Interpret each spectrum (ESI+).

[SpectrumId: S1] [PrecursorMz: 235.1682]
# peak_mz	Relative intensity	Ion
81.9576	3.8
91.0522	2.9
95.0460	10.9
107.0472	3.8
108.0513	3.1
117.0687	5.3	C9H9+ (C6H14O2 lost)
123.0436	8.4	C7H7O2+ (C8H16 lost)
129.0700	2.4
149.0943	3.6
153.9349	2.3
163.0749	8.9	C10H11O2+ (C5H12 lost)
179.1056	100.0	C11H15O2+ (*c1cc(C=O)cc(C(C)(C)C)c1O)
219.1367	11.5	C14H19O2+ (CH4 lost)
235.1678	67.2	precursor
-> Likely 3,5-Ditert-butyl-4-hydroxybenzaldehyde, CC(C)(C)c1cc(C=O)cc(C(C)(C)C)c1O (C15H22O2, [M+H]+). Confidence 0.86. Elutes at 406 s.
Structure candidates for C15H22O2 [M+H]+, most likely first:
86% 3,5-Ditert-butyl-4-hydroxybenzaldehyde, CC(C)(C)c1cc(C=O)cc(C(C)(C)C)c1O
5% 3,5-Di-tert-butylsalicylaldehyde, CC(C)(C)c1cc(C=O)c(O)c(C(C)(C)C)c1
9% something else

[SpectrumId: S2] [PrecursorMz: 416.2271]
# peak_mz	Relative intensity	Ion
84.0805	9.1	C5H10N+
102.0871	5.6
115.0370	14.8
123.1146	18.2
127.0849	6.8
145.0496	14.3	C6H9O4+
155.0804	13.2
159.0638	53.1	C7H11O4+
202.1078	12.4
216.1226	100.0	C10H18NO4+
242.1382	6.1	C12H20NO4+ (C8H14O4 lost)
305.1183	4.3
339.1967	4.1
416.2274	18.4	precursor
-> Likely formula C20H33NO8 ([M+H]+, ion C20H34NO8+). This scan alone may not settle the call. Confidence 0.76. Elutes at 156 s.
Structure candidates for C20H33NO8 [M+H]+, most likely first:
10% COC(=O)CCC(=O)OCCN1C(C)(C)CC(OC(=O)CCC(=O)O)CC1(C)C (in silico)
90% something else

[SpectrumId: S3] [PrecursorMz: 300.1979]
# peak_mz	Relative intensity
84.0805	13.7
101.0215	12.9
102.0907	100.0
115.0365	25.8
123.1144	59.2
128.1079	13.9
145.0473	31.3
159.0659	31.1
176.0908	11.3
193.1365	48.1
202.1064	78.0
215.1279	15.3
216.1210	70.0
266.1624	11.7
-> Small ions: 84.0805 C5H10N+. No formula scored well. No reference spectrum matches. Elutes at 158 s.

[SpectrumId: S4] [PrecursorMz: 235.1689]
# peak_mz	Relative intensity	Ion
79.0530	5.1	C6H7+ (C9H16O2 lost)
91.0533	8.6	C7H7+ (C8H16O2 lost)
107.0470	10.9
123.0408	6.4
131.0882	3.0
135.0786	13.9
136.0828	3.8
149.1429	2.8
155.0720	2.7
163.0760	15.6
177.0899	4.3	C11H13O2+ (C4H10 lost)
179.1058	100.0	C11H15O2+ (C4H8 lost)
219.1363	5.5	C14H19O2+ (CH4 lost)
235.1691	48.5	precursor
-> Likely formula C15H22O2 ([M+H]+, ion C15H23O2+). This scan alone may not settle the call. Confidence 0.86. Elutes at 408 s.
Structure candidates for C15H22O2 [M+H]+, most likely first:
19% 3,5-Ditert-butyl-4-hydroxybenzaldehyde, CC(C)(C)c1cc(C=O)cc(C(C)(C)C)c1O
13% 3,5-Di-tert-butylsalicylaldehyde, CC(C)(C)c1cc(C=O)c(O)c(C(C)(C)C)c1
68% something else

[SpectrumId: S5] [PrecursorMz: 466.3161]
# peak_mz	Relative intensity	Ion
76.0369	10.8
123.1157	13.7	C9H15+
158.0807	21.1	C7H12NO3+ (*C(C)CCC(=O)NCC(=O)O)
185.1304	13.0	C14H17+
199.1470	16.2	C15H19+
209.1322	33.6	C16H17+
213.1626	21.3	C16H21+
223.1485	11.7
227.1422	30.5	C16H19O+
239.1770	12.4	C18H23+
319.2414	38.8	C24H31+ (C2H13NO6 lost)
337.2515	76.1	C24H33O+ (C2H11NO5 lost)
412.2856	100.0
430.2927	15.6	C26H40NO4+ (2 H2O lost)
-> Likely glycocholic acid, CC(CCC(=O)NCC(=O)O)C1CCC2C3C(O)CC4CC(O)CCC4(C)C3CC(O)C12C (C26H43NO6, [M+H]+). Likely class: Steroids and steroid derivatives. Confidence 0.84. Elutes at 278 s.
Structure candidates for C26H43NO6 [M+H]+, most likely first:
84% glycocholic acid, CC(CCC(=O)NCC(=O)O)C1CCC2C3C(O)CC4CC(O)CCC4(C)C3CC(O)C12C
16% something else

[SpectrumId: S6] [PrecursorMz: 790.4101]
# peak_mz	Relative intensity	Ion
70.0661	13.7
120.0781	28.2
136.0740	9.8	C8H10NO+
155.0799	23.3	C7H11N2O2+
229.1510	42.6
233.1294	14.6
261.1254	11.7	C19H17O+
286.1774	23.7	C18H24NO2+
337.2241	9.0
383.2265	100.0
531.3016	10.4
545.2704	9.1
621.0361	10.5
790.4062	79.9	precursor
-> Tentatively CCC(C)C(NC(=O)C1CCCN1C(=O)CNC(=O)C1CCCN1C(=O)C(Cc1ccccc1)NC(=O)C1CCCN1C(=O)C(N)Cc1ccc(O)cc1)C(=O)O or a related isomer (C41H55N7O9, [M+H]+). Confidence 0.53. Elutes at 216 s.
Structure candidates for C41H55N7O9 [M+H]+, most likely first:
53% CCC(C)C(NC(=O)C1CCCN1C(=O)CNC(=O)C1CCCN1C(=O)C(Cc1ccccc1)NC(=O)C1CCCN1C(=O)C(N)Cc1ccc(O)cc1)C(=O)O
7% CCC(C)C(NC(=O)C1CCCN1C(=O)C(Cc1ccccc1)NC(=O)C1CCCN1C(=O)CNC(=O)C1CCCN1C(=O)C(N)Cc1ccc(O)cc1)C(=O)O
40% something else

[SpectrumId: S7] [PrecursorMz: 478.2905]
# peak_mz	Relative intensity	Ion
81.0696	13.4	C6H9+
104.1064	17.9	C5H14NO+
125.0024	10.9
165.0931	8.3
184.0736	97.9	C12H10NO+
211.1451	8.8	C9H24O3P+
227.2116	8.0
250.1765	15.6
258.1126	11.3
320.1922	8.9
325.2337	8.9	C19H33O4+ (C4H12NO3P lost)
337.2708	100.0	C21H37O3+ (C2H8NO4P lost)
389.2720	8.2
464.3156	17.1
-> Ion formula C23H45NO7P+; adduct and structure open. Likely class: Glycerophospholipids. This scan alone may not settle the call. Confidence 0.96. Elutes at 371 s.

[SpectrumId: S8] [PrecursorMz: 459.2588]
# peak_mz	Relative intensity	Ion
70.0635	50.5
98.0576	17.6
102.0885	9.3
126.0558	14.7
167.1193	15.7
169.1326	35.4	C9H17N2O+
197.1290	35.3
246.1284	11.1
263.1376	100.0	C14H19N2O3+ (C10H16N2O2 lost)
295.1999	9.8	C16H27N2O3+ (C8H8N2O2 lost)
321.2100	8.7	C13H29N4O5+ (C11H6 lost)
343.1968	6.7	C15H27N4O5+ (C9H8 lost)
360.1900	97.9	C19H26N3O4+ (C5H9NO lost)
459.2584	7.4	precursor
-> Likely formula C24H34N4O5 ([M+H]+, ion C24H35N4O5+). Confidence 0.80. Elutes at 171 s.
Structure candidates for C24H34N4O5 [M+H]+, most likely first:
12% CC(C)C(N)C(=O)N1CCCC1C(=O)N1CCCC1C(=O)NC(Cc1ccccc1)C(=O)O (in silico)
4% CC(C)C(NC(=O)C1CCCN1)C(=O)N1CCCC1C(=O)NC(Cc1ccccc1)C(=O)O (in silico)
3% CC(C)C(N)C(=O)N1CCCC1C(=O)NC(Cc1ccccc1)C(=O)N1CCCC1C(=O)O (in silico)
81% something else

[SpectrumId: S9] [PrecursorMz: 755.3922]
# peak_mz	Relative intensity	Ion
70.0625	13.4
184.1059	17.4	C6H12N6O+•
212.1019	95.5	C9H14N3O3+
213.1066	19.9
229.1542	100.0	C11H21N2O3+
231.1580	11.7
314.1640	8.7
317.1483	9.0
343.1967	25.1
413.2068	12.0
423.2189	25.1
440.2514	77.9	C25H34N3O4+
558.5835	8.6
755.3931	16.0	precursor
-> Likely formula C33H54N8O12 ([M+H]+, ion C33H55N8O12+). This scan alone may not settle the call. Confidence 0.82. Elutes at 174 s.

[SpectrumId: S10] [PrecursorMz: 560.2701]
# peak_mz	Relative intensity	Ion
70.0652	6.0	C4H8N+
120.0790	7.9
141.1016	27.1	C7H13N2O+
148.0578	3.8
169.0975	33.8
213.1211	1.7
217.1344	3.9
239.1040	1.8
245.1119	100.0	C10H17N2O5+
298.1535	6.8	C17H20N3O2+
316.1647	10.4	C17H22N3O3+
392.1825	7.1	C24H26NO4+ (C3H12N4O4 lost)
515.7195	1.8
560.2698	9.6	precursor
-> Likely CC(N)C(=O)N1CCCC1C(=O)NC(Cc1ccccc1)C(=O)N1CCCC1C(=O)NC(CCC(=O)O)C(=O)O or a close isomer (C27H37N5O8, [M+H]+). Likely class: Polypeptides. Confidence 0.76. Elutes at 154 s.
Structure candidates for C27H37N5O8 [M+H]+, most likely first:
76% CC(N)C(=O)N1CCCC1C(=O)NC(Cc1ccccc1)C(=O)N1CCCC1C(=O)NC(CCC(=O)O)C(=O)O
24% something else

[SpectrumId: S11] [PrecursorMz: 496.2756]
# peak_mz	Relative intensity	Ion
70.0642	60.1	C4H8N+
140.0662	16.9
169.0593	21.2	C7H9N2O3+
183.1483	76.9	C10H19N2O+
212.0996	9.0
218.1406	11.2	C13H18N2O+•
229.1552	13.5	C14H19N3+•
238.1202	16.2	C16H16NO+
266.1134	100.0
288.8919	8.7
323.2280	15.5	C13H31N4O5+ (C10H7NO2 lost)
351.2028	82.9
379.1949	15.9	C18H27N4O5+ (C5H11NO2 lost)
383.2786	9.6
-> Likely formula C23H37N5O7 ([M+H]+, ion C23H38N5O7+). Likely class: Polypeptides. This scan alone may not settle the call. Confidence 0.80. Elutes at 173 s.
Structure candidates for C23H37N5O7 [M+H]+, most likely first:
7% CCC(C)C(NC(=O)C1CCCN1C(=O)CNC(=O)C1CCC(=O)N1)C(=O)NC(C(=O)O)C(C)C (in silico)
5% CC(C)CC(NC(=O)C1CCCN1C(=O)CNC(=O)C1CCC(=O)N1)C(=O)NC(C(=O)O)C(C)C (in silico)
88% something else

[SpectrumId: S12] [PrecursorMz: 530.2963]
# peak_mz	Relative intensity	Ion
83.0238	6.3	C3H3N2O+
127.0864	35.4	C6H11N2O+
155.0833	33.3
183.1444	11.6
229.1547	100.0	C14H19N3+•
247.1176	5.3	C12H15N4O2+
274.1532	11.2	C15H20N3O2+
284.1386	24.3	C16H18N3O2+
294.9302	5.8
302.1480	9.1	C16H20N3O3+
376.2203	6.3	C20H30N3O4+ (C7H10N2O2 lost)
399.2027	6.3
522.1059	5.7
530.2955	9.8	precursor
-> Likely formula C27H39N5O6 ([M+H]+, ion C27H40N5O6+). Confidence 0.80. Elutes at 203 s.
Structure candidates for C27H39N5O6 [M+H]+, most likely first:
28% CCC(C)C(NC(=O)C1CCCN1C(=O)C(Cc1ccccc1)NC(=O)C1CCCN1C(=O)CN)C(=O)O
6% CC(C)CC(NC(=O)C1CCCN1C(=O)C(Cc1ccccc1)NC(=O)C1CCCN1C(=O)CN)C(=O)O
4% CCC(C)C(NC(=O)C1CCCN1C(=O)CNC(=O)C1CCCN1C(=O)C(N)Cc1ccccc1)C(=O)O
4% CCC(C)C(NC(=O)C1CCCN1C(=O)C(Cc1ccccc1)NC(=O)CNC(=O)C1CCCN1)C(=O)O (in silico)
58% something else

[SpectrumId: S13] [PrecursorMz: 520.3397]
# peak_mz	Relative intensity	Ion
60.0800	3.8
124.9363	9.7
133.0982	3.8
155.1190	4.0
167.9792	21.0
184.0726	100.0	C5H15NO4P+
198.9796	4.2
249.0418	4.2
338.2758	4.8
348.7206	4.1
461.2015	49.9
462.2131	7.7
501.2657	4.0
520.3416	5.1	precursor
-> A weak lead: LPC 18:2, C26H50NO7P, [M+H]+. Confidence 0.61. Elutes at 375 s.

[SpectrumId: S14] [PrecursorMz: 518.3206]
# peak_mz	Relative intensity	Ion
86.0945	10.1
95.0870	4.6
104.1055	19.7	C5H14NO+
140.0722	6.2
146.9807	100.0	C2H5NaO4P+
184.0728	50.0
239.2340	7.3
257.2482	9.3
295.1963	6.3
313.2735	67.5	C19H37O3+
395.2261	4.3
431.1844	4.7
459.2457	58.6	C21H41NaO7P+ (C3H9N lost)
518.3210	33.5	precursor
-> A weak lead: LPC 16:0, C24H50NO7P, [M+Na]+. Confidence 0.68. Elutes at 387 s.

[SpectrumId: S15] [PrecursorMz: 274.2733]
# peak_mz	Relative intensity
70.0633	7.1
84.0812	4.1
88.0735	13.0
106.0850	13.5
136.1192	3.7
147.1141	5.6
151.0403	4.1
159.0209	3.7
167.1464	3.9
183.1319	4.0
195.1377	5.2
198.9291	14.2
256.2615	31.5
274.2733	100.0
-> Likely formula C16H35NO2 ([M+H]+, ion C16H36NO2+). Elutes at 303 s.

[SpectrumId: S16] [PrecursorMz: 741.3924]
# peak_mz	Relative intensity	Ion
120.0763	7.3	C3H10N3O2+
183.1482	21.3	C10H19N2O+
217.1312	9.1
230.1108	41.4	C7H14N6O3+•
252.1351	12.4
337.2220	32.5	C17H29N4O3+
338.2223	6.9
365.2157	30.7
387.2367	9.3
440.2472	10.7	C20H34N5O6+
484.2917	31.8	C31H38N3O2+
512.2849	55.2
594.3182	19.3
741.3895	100.0	precursor
-> Ion formula probably C36H53N8O9+. Confidence 0.59. Elutes at 185 s.
Structure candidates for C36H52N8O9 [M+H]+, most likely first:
40% CCC(C)C(NC(=O)C1CCCN1C(=O)CNC(=O)C1CCCN1C(=O)C(N)Cc1ccccc1)C(=O)N1CCCC1C(=O)NC(CC(N)=O)C(=O)O
60% something else

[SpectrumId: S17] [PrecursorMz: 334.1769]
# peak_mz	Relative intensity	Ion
70.0641	18.7	C4H8N+
84.0782	9.5
107.0462	8.6
118.0854	9.0	C5H12NO2+
120.0558	100.0	C5H11ClN+
122.0541	41.0
141.0017	7.6
146.0719	18.2	C7H13ClN+ (C9H16O4 lost)
151.0927	6.1
166.0024	6.5
173.1130	6.1
230.1584	7.4
239.9557	8.0
251.1231	6.5
-> Likely formula C16H28ClNO4 ([M+H]+, ion C16H29ClNO4+). This scan alone may not settle the call. Confidence 0.71. Elutes at 155 s.
Structure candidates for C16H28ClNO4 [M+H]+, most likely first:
10% CC1(C)CC(OC(=O)CCCC(=O)O)CC(C)(C)N1CCCl (in silico)
90% something else

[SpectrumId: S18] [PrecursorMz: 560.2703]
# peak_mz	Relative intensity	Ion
70.0635	9.1
112.1015	4.3
120.0801	25.6	C8H10N+
141.1012	30.9	C7H13N2O+
169.0960	25.6	C8H13N2O2+
217.1328	11.4	C13H17N2O+
245.1112	100.0	C10H17N2O5+
273.0793	3.4
288.1671	5.2
295.1465	3.1
392.1814	15.5
450.6804	3.2
509.7631	3.1
560.2659	19.4	precursor
-> Likely CC(N)C(=O)N1CCCC1C(=O)NC(Cc1ccccc1)C(=O)N1CCCC1C(=O)NC(CCC(=O)O)C(=O)O or a close isomer (C27H37N5O8, [M+H]+). Confidence 0.73. Elutes at 151 s.
Structure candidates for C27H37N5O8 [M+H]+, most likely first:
73% CC(N)C(=O)N1CCCC1C(=O)NC(Cc1ccccc1)C(=O)N1CCCC1C(=O)NC(CCC(=O)O)C(=O)O
27% something else

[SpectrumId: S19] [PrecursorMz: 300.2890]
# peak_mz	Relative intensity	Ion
67.0546	20.3	C5H7+
69.0693	18.5	C5H9+
71.0839	13.6
79.0526	35.7
82.0633	29.8
83.0846	21.0	C6H11+
93.0686	39.4	C7H9+
95.0844	47.5	C7H11+
97.0991	19.8
109.1003	24.4	C8H13+ (C10H25NO2 lost)
122.0946	14.4
252.2697	81.2
264.2670	40.8	C18H34N+ (2 H2O lost)
282.2788	100.0	C18H36NO+ (H2O lost)
-> Likely formula C18H37NO2 ([M+H]+, ion C18H38NO2+). Confidence 0.72. Elutes at 357 s.

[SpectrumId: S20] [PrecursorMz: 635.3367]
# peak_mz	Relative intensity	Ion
70.0636	12.3
167.1167	6.6	C9H15N2O+
183.1476	8.7	C10H19N2O+
195.1136	6.5
217.1170	55.2	C9H17N2O4+
266.1252	4.4
295.2016	5.7
296.1624	11.1	C19H22NO2+
314.1710	100.0
419.2305	5.7
427.2545	10.0
584.2936	5.0
600.3161	5.0
617.3245	5.7	C30H45N6O8+ (H2O lost)
-> Ion formula probably C30H47N6O9+. This scan alone may not settle the call. Confidence 0.73. Elutes at 162 s.

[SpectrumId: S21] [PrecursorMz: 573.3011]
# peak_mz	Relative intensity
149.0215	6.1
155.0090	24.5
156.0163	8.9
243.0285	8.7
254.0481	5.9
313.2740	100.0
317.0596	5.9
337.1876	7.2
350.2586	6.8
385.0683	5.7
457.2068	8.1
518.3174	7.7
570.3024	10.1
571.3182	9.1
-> Ion formula C25H50O12P+; adduct and structure open. This scan alone may not settle the call. Elutes at 402 s.

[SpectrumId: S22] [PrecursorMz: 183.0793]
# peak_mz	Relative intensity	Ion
77.0378	100.0	C6H5+ (C7H6O lost)
94.0385	6.4
100.9293	12.5
105.0325	60.8	C7H5O+ (C6H6 lost)
128.9621	11.4
141.9568	5.5
161.1006	6.7
-> Tentatively Benzophenone, O=C(c1ccccc1)c1ccccc1 (C13H10O, [M+H]+). Confidence 0.52. Elutes at 357 s.
Structure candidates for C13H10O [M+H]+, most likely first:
52% Benzophenone, O=C(c1ccccc1)c1ccccc1
48% something else

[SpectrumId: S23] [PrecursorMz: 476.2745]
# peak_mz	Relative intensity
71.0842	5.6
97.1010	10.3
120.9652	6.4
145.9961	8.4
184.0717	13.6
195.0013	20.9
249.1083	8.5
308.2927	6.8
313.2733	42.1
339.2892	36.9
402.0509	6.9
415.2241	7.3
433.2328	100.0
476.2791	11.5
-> Ion formula C21H44NNaO7P+; adduct and structure open. Elutes at 392 s.

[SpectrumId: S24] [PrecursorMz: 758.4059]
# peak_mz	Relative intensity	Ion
70.0651	4.9	C4H8N+
171.1131	5.0
217.1331	10.2	C13H17N2O+
227.0999	29.5	C8H13N5O3+•
268.1632	8.6	C13H22N3O3+
326.1711	9.8	C16H20N7O+
344.1797	100.0
345.1807	10.3
387.2451	7.8
471.2227	6.8
491.2503	8.0	C29H35N2O5+
588.2976	29.9
589.3030	8.9
591.3244	5.3
-> Likely formula C37H55N7O10 ([M+H]+, ion C37H56N7O10+). Likely class: Carboxylic acids and derivatives. Confidence 0.83. Elutes at 197 s.
Structure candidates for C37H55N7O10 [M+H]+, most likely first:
22% CC(NC(=O)C(N)C(C)C)C(=O)N1CCCC1C(=O)NC(Cc1ccccc1)C(=O)N1CCCC1C(=O)NC(CCC(=O)O)C(=O)NC(C(=O)O)C(C)C (in silico)
78% something else

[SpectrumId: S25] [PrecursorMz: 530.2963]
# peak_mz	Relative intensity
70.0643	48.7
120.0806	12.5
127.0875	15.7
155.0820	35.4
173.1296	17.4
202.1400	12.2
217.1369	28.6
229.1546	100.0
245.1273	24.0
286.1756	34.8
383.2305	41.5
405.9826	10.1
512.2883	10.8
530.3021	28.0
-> Ion formula probably C27H40N5O6+. Elutes at 183 s.

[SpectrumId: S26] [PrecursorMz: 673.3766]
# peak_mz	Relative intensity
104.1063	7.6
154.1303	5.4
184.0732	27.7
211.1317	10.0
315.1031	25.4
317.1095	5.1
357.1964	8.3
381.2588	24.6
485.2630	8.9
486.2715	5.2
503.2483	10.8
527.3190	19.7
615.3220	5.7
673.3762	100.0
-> Losses from the precursor: C6H10O4 to 527.3190. Small ions: 104.1063 C5H14NO+. Possible markers: 104.1063 (choline). No formula scored well. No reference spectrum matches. Elutes at 405 s.

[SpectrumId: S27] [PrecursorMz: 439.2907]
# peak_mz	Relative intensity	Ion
70.0650	13.6	C4H8N+
98.0564	8.8
126.0574	9.4
140.0686	9.8
183.1486	25.6	C10H19N2O+
211.1420	11.7	C11H19N2O2+
229.1536	100.0	C11H21N2O3+
230.1543	17.4
231.1580	12.6
284.1331	10.1
295.1982	9.2
319.1991	19.9	C18H27N2O3+ (C4H12N2O2 lost)
326.2071	81.5
437.2344	13.7
-> Likely formula C22H38N4O5 ([M+H]+, ion C22H39N4O5+). Confidence 0.79. Elutes at 170 s.
Structure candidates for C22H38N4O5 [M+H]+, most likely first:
9% CC(C)CC(N)C(=O)N1CCCC1C(=O)N1CCCC1C(=O)NC(CC(C)C)C(=O)O
5% CCC(C)C(N)C(=O)N1CCCC1C(=O)N1CCCC1C(=O)NC(C(=O)O)C(C)CC (in silico)
3% CCC(C)C(N)C(=O)N1CCCC1C(=O)N1CCCC1C(=O)NC(CC(C)C)C(=O)O (in silico)
83% something else

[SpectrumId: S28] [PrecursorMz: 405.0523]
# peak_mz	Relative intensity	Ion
123.1170	8.5
185.0400	21.9	C12H9S+
219.0052	39.9
230.9068	7.5
250.9744	9.6	C12H8ClS2+ (C12H10 lost)
253.1252	6.9
259.0505	7.2
261.0764	7.2
293.1782	9.5
319.1970	8.0
328.0115	100.0	C18H13ClS2+•
330.0108	46.8
341.1776	6.7
405.0527	98.1	precursor
-> Likely formula C24H18ClS2 ([M]+, ion C24H18ClS2+). Confidence 0.84. Elutes at 331 s.
Structure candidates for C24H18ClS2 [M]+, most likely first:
18% Clc1ccc(Sc2ccc([S+](c3ccccc3)c3ccccc3)cc2)cc1 (in silico)
8% (4-chlorophenyl)-phenyl-(4-phenylsulfanylphenyl)sulfanium, Clc1ccc([S+](c2ccccc2)c2ccc(Sc3ccccc3)cc2)cc1
74% something else

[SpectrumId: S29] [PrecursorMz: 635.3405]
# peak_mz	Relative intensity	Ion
70.0638	8.6	C4H8N+
86.0967	4.6	C5H12N+
183.1465	7.3
211.1421	7.6	C11H19N2O2+
213.1190	5.3	C5H17N4O5+
217.1172	41.4
296.1607	5.1
314.1708	100.0
330.1696	7.7
391.2288	5.5
419.2262	8.3
427.2548	18.1
476.2191	4.3
617.3381	10.0
-> Likely formula C30H46N6O9 ([M+H]+, ion C30H47N6O9+). This scan alone may not settle the call. Confidence 0.88. Elutes at 160 s.
Structure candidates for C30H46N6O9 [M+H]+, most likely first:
11% CC(C)CC(NC(=O)C1CCCN1C(=O)C1CCC(=O)N1)C(=O)N1CCCC1C(=O)N1CCCC1C(=O)NC(C(=O)O)C(C)O (in silico)
89% something else

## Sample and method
Mass spectrometer: impact
Run type: medium control
Time: 72 h
Medium: SCFM1 with 0.5% porcine gastric mucin
Data set: Porcine Gastric Mucin Impacts Pseudomonas aeruginosa Chemotype
Tags: mucin, porcine gastric mucin, artificial sputum medium, ASM
Repository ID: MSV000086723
